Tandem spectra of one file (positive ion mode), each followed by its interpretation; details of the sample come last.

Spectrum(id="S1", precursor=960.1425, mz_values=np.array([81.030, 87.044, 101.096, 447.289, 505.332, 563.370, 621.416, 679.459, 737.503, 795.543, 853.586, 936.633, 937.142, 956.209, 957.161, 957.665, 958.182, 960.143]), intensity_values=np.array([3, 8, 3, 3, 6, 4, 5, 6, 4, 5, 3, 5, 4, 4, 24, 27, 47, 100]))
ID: Low-mass fragments fit 101.096 C6H13O+, 87.044 C4H7O2+. It comes off at 592 s.

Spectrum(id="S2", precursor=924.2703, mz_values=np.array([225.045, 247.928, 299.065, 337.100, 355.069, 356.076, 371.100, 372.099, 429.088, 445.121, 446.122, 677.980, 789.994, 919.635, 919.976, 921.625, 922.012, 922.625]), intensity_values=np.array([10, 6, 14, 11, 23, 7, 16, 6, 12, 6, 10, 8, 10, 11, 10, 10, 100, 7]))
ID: Reads as siloxane background ion. A better scan would help confirm this. (p = 0.93). It comes off at 594 s.

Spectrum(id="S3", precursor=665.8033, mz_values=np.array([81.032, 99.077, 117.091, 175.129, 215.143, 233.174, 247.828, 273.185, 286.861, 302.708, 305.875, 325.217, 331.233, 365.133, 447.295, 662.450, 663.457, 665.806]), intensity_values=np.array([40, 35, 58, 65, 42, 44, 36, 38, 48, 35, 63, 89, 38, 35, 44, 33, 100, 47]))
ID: Reads as inorganic or metal-containing ion. A better scan would help confirm this. (p = 0.78). It comes off at 595 s.

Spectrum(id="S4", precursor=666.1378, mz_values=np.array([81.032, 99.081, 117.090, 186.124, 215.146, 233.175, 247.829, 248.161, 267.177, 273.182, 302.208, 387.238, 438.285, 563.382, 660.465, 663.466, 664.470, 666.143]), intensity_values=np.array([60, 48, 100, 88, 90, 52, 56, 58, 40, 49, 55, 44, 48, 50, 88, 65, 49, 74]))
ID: Reads as inorganic or metal-containing ion. A better scan would help confirm this. (p = 0.74). It comes off at 596 s.

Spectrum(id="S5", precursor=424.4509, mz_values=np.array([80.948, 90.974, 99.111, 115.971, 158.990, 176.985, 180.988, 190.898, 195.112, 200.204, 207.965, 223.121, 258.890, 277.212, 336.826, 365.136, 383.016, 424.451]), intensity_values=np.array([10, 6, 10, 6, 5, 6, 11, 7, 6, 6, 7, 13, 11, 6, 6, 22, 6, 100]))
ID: Best ion formula, uncertain: C28H58NO+. A better scan would help confirm this. It comes off at 597 s.

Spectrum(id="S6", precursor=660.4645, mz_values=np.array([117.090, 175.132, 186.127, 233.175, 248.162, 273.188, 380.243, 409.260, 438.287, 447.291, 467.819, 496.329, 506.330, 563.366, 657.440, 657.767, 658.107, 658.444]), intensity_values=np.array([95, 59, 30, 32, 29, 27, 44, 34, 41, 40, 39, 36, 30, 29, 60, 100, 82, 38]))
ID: No annotation. It comes off at 598 s.

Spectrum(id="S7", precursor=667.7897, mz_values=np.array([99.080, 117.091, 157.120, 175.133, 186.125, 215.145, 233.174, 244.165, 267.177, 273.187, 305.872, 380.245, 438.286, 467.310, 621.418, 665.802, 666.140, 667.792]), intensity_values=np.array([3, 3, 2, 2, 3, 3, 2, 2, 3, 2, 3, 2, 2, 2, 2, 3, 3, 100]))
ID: Reads as inorganic or metal-containing ion. A better scan would help confirm this. (p = 0.78). It comes off at 603 s.

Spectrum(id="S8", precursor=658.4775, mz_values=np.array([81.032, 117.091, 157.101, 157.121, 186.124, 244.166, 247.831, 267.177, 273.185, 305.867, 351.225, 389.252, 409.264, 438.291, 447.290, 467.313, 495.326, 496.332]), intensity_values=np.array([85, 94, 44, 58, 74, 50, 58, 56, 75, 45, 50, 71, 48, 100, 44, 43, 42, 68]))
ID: Low-mass fragments fit 157.101 C12H13+. It comes off at 603 s.

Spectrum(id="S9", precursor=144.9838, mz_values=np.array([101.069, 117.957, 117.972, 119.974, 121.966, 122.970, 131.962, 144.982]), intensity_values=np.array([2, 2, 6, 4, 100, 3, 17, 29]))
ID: Best ion formula, uncertain: C5H2N2NaS+. A better scan would help confirm this. Some main peaks are unassigned, so the spectrum may be mixed. It comes off at 609 s.

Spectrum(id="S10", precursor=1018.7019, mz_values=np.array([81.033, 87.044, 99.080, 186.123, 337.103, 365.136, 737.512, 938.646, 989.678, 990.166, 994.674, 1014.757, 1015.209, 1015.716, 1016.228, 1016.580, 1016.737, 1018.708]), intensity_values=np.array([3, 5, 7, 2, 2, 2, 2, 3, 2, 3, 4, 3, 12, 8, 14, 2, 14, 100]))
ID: Low-mass fragments fit 99.080 C6H11O+, 87.044 C4H7O2+. It comes off at 611 s.

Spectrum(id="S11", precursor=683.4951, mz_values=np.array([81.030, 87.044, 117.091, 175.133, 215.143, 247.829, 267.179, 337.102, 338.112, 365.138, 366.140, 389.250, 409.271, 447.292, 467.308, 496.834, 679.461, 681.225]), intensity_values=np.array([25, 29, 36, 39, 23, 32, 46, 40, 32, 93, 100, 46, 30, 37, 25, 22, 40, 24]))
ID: Low-mass fragments fit 117.091 C6H13O2+, 87.044 C4H7O2+. It comes off at 613 s.

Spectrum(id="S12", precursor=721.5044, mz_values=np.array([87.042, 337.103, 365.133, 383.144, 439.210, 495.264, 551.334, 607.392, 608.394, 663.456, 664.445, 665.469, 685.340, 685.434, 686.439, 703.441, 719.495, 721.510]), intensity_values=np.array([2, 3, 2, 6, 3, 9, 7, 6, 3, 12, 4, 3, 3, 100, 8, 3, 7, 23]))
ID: Best ion formula, uncertain: C44H70N2O4P+. Another ion of the same compound would help confirm this. Some main peaks are unassigned, so the spectrum may be mixed. It comes off at 615 s.

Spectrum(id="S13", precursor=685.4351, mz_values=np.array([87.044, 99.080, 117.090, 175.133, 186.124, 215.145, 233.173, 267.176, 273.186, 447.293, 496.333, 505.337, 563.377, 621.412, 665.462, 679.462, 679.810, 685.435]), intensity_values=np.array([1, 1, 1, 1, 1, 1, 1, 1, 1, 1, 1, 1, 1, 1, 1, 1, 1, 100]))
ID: Best ion formula, uncertain: C42H63NaO4P+. Another ion of the same compound would help confirm this. It comes off at 618 s.

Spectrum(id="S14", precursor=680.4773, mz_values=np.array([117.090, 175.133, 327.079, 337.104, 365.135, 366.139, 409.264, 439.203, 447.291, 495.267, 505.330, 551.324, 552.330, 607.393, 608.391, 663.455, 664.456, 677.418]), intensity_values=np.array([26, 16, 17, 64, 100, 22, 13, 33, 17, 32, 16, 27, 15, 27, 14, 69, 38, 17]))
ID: Best ion formula, uncertain: C42H67NO4P+. It comes off at 619 s.

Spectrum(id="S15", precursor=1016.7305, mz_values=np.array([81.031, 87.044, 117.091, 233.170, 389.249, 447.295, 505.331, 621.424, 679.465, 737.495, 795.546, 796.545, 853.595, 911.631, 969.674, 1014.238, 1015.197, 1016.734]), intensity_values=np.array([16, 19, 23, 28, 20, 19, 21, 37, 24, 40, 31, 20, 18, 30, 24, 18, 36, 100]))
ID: Low-mass fragments fit 117.091 C6H13O2+, 87.044 C4H7O2+. It comes off at 620 s.

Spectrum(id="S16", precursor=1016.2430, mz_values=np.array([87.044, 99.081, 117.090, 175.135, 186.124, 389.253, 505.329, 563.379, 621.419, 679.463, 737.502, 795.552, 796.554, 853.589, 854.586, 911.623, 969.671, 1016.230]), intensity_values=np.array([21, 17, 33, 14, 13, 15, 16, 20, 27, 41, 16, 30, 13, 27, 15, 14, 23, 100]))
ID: Low-mass fragments fit 99.081 C6H11O+, 87.044 C4H7O2+. It comes off at 621 s.

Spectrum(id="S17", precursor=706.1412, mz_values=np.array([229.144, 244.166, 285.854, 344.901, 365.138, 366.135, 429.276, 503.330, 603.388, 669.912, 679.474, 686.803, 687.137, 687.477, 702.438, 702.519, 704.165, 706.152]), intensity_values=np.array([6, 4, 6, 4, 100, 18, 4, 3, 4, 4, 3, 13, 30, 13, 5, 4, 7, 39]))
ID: Formula candidates: C32H37BrF3KNO6+, score 1.00. The first would be C32H37BrF3NO6 as [M+K]+. Under C32H37BrF3KNO6+: fragments: 366.135 C18H21FNO6+, 285.854 C3BrF2KNO5+. It comes off at 622 s.

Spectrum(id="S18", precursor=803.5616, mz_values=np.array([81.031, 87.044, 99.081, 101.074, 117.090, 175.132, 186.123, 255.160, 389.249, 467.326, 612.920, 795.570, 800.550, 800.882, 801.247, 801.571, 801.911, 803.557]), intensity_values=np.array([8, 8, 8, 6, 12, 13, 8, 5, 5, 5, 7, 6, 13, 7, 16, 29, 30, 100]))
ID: Low-mass fragments fit 99.081 C6H11O+, 87.044 C4H7O2+. It comes off at 622 s.

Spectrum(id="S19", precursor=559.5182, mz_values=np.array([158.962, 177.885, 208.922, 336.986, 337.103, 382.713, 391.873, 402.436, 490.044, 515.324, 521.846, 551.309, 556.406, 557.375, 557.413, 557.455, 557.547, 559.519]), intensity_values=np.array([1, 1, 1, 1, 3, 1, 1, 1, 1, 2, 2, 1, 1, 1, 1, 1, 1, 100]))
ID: The ion is C34H68N2NaO2+. Another ion of the same compound would help confirm this. It comes off at 625 s.

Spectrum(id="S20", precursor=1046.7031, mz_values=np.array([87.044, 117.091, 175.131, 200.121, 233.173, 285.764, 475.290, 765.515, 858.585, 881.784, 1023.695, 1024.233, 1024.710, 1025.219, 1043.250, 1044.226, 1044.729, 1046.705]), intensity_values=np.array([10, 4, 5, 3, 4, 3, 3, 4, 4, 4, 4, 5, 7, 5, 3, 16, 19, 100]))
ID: Low-mass fragments fit 117.091 C6H13O2+, 87.044 C4H7O2+. It comes off at 628 s.

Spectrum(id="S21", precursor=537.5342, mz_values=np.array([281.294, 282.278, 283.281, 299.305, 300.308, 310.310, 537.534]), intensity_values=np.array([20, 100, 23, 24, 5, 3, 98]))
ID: [M+H]+ of C34H68N2O2; a weak lead is N-[2-(hexadecanoylamino)ethyl]hexadecanamide, CCCCCCCCCCCCCCCC(=O)NCCNC(=O)CCCCCCCCCCCCCCC or something close to it. Likely class: Fatty Acyls. (p = 0.68). It comes off at 628 s.
Chance of each structure for C34H68N2O2 [M+H]+: N-[2-(hexadecanoylamino)ethyl]hexadecanamide, CCCCCCCCCCCCCCCC(=O)NCCNC(=O)CCCCCCCCCCCCCCC: 68%; something else: 32%
Peak formulas, by exact mass: 281.294 = C18H37N2+; 282.278 = C18H36NO+; 299.305 = C18H39N2O+; 537.534 = C34H69N2O2+ (precursor)

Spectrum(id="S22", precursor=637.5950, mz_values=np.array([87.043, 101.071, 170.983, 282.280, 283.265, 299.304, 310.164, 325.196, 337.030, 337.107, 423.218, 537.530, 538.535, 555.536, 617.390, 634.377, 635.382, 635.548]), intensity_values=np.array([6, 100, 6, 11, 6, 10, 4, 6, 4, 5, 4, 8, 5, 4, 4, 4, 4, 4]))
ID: Low-mass fragments fit 101.071 C4H9N2O+, 87.043 C4H7O2+. It comes off at 628 s.

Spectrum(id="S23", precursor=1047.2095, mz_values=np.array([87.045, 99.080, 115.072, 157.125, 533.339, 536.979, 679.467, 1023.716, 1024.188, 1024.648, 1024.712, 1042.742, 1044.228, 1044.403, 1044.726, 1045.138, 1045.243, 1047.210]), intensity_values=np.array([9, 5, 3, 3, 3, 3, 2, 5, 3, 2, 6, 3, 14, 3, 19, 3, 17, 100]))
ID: Low-mass fragments fit 99.080 C6H11O+, 87.045 C4H7O2+. It comes off at 629 s.

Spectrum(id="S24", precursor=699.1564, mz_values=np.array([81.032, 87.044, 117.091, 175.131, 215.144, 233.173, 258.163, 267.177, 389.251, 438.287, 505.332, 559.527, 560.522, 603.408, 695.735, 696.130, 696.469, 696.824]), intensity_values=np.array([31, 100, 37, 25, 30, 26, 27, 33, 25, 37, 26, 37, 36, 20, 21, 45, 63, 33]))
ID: Low-mass fragments fit 117.091 C6H13O2+, 87.044 C4H7O2+. It comes off at 630 s.

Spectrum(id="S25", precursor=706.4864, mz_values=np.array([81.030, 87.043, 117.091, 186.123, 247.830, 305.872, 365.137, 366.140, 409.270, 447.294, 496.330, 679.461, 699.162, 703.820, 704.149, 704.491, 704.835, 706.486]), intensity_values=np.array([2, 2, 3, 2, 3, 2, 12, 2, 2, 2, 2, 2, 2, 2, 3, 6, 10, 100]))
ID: No annotation. It comes off at 633 s.

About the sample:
Organism: Homo sapiens
Instrument: maXis
This injection: material: feces
Dataset: Danone fermentation study
